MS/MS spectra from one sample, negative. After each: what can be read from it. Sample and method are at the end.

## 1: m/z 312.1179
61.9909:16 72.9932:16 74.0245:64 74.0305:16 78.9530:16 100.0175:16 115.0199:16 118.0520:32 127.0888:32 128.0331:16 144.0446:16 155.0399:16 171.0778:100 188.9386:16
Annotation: Fragments with one fitting formula: 127.0888 C6H11N2O-, 74.0245 C2H4NO2-, 72.9932 C2HO3-. Possible markers: 74.0245 (glycinate). No formula scored well. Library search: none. Retention 6.0 min.

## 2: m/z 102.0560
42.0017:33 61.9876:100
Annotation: The ion is C4H8NO2-. This scan alone may not settle the call. Much of the strong signal is not assigned to this ion. Retention 6.0 min.

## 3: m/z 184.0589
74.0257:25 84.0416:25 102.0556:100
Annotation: Best ion formula, uncertain: C6H11NNaO4-. This ion alone may not settle the call. The spectrum may be mixed. Retention 6.0 min.
Annotated peaks: m/z 102.0556 C4H8NO2- loss of C2H3NaO2; m/z 74.0257 C2H4NO2-

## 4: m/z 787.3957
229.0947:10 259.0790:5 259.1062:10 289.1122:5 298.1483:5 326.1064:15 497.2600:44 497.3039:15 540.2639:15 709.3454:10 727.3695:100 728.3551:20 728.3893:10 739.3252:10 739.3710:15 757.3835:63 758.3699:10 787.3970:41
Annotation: Precursor loses CH2O to 757.3835, C6H6 to 709.3454. No formula scored well. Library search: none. Retention 6.0 min.

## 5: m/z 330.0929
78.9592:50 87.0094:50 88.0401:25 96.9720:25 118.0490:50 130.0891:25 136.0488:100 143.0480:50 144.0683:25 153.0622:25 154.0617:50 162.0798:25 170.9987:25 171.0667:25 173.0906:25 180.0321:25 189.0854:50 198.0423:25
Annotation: Precursor loses C6H8O6 to 154.0617. Fragments with one fitting formula: 88.0401 C3H6NO2-, 87.0094 C3H3O3-. No formula scored well. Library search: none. The spectrum may be mixed. Retention 6.0 min.

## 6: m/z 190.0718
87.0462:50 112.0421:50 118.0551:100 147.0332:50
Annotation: Best ion formula, uncertain: C7H12NO5-. Much of the strong signal is not assigned to this ion. Retention 6.0 min.

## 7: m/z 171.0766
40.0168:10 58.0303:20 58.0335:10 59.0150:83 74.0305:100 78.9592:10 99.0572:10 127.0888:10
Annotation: The ion is C7H11N2O3-. This scan alone may not settle the call. Much of the strong signal is not assigned to this ion. Retention 6.0 min.

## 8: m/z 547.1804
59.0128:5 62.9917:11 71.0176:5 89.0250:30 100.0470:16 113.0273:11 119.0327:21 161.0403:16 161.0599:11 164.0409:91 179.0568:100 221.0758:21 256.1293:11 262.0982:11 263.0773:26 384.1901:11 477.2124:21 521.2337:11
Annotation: Best ion formula, uncertain: C27H31O12-. Much of the strong signal is not assigned to this ion. Retention 6.0 min.

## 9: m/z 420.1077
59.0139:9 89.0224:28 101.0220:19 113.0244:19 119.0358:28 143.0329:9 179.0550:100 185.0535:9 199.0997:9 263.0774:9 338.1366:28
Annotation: [M+Cl]- of C14H25NO11; a weak lead is Gal.beta.1-4GlcNAc, CC(=O)NC1C(O)OC(CO)C(OC2OC(CO)C(O)C(O)C2O)C1O or something close to it. The selected precursor is its M+2 isotope peak. Retention 6.0 min.

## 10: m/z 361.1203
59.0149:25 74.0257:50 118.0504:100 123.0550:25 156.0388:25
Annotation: Fragments with one fitting formula: 118.0504 C4H8NO3-, 74.0257 C2H4NO2-, 59.0149 C2H3O2-. Possible markers: 74.0257 (glycinate). No formula scored well. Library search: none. Retention 6.0 min.

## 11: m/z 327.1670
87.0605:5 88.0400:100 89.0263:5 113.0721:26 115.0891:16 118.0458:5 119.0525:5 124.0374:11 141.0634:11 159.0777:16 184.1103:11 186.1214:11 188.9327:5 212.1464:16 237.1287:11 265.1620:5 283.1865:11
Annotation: Ion C14H23N4O5-, likely [M-H]- of C14H24N4O5; structure open. Retention 6.0 min.
Annotated peaks: m/z 159.0777 C6H11N2O3-; m/z 113.0721 C5H9N2O-; m/z 88.0400 C3H6NO2-

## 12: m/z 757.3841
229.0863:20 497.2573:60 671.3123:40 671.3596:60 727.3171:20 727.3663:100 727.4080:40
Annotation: Candidate ion formulas, none certain: C41H57O13-, score 0.15. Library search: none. Retention 6.0 min.

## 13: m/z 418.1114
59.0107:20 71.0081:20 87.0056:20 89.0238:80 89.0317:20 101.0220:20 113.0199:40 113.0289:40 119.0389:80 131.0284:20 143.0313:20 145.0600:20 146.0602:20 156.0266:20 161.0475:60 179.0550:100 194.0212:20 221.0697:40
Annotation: [M+Cl]- of C14H25NO11; a weak lead is Gal.beta.1-4GlcNAc, CC(=O)NC1C(O)OC(CO)C(OC2OC(CO)C(O)C(O)C2O)C1O or something close to it. Retention 6.0 min.
Candidates for C14H25NO11 [M+Cl]-, with the chance of each: Gal.beta.1-4GlcNAc, CC(=O)NC1C(O)OC(CO)C(OC2OC(CO)C(O)C(O)C2O)C1O, p=54%; Glycan Lacto-N-biose, CC(=O)NC1C(O)OC(CO)C(O)C1OC1OC(CO)C(O)C(O)C1O, p=8%; beta-Galp-(1->6)-GlcNAcp, CC(=O)NC1C(O)OC(COC2OC(CO)C(O)C(O)C2O)C(O)C1O, p=6%; CC(=O)NC1C(O)OC(CO)C(OC2(CO)OC(CO)C(O)C2O)C1O, p=4%; CC(=O)C1(O)OC(CO)C(OC2OC(CO)C(O)C(O)C2O)C(O)C1N, p=4%; none of these, p=24%
Annotated peaks: m/z 194.0212 C6H9ClNO4-; m/z 179.0550 C6H11O6-; m/z 146.0602 C9H8NO-; m/z 89.0238 C3H5O3-

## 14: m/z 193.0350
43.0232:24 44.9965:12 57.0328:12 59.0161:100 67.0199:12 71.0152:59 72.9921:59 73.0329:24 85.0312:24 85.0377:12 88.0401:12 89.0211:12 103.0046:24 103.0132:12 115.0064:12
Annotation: The ion is C6H9O7-. This scan alone may not settle the call. Much of the strong signal is not assigned to this ion. Retention 6.0 min.

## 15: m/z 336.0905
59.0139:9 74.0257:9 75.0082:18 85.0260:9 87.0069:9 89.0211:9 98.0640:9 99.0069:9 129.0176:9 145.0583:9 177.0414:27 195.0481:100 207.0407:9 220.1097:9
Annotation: Best ion formula, uncertain: C12H18NO10-. This ion alone may not settle the call. Much of the strong signal is not assigned to this ion. Retention 6.0 min.

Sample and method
Source: Homo sapiens
Instrument: ABI Sciex 6600 TripleTOF
Sample metadata: material: Cultured cells; strain: PLC/PRF/5 (PLC) hepatocellular carcinoma cell line; genotype: wild type; chromatography: HILIC; ACQUITY UPLC BEH Amide (100 x 2.1mm,1.7um)
Project: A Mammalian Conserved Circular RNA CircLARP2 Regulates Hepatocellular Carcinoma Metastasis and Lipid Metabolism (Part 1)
